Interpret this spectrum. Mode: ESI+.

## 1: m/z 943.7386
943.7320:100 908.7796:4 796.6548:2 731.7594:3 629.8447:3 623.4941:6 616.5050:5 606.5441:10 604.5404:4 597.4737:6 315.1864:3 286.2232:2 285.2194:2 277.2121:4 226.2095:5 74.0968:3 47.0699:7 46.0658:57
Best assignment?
Small ions: 74.0968 C4H12N+, 46.0658 C2H8N+.

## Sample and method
Organism: Homo sapiens
MS platform: 6545 Q-TOF LC/MS
Title: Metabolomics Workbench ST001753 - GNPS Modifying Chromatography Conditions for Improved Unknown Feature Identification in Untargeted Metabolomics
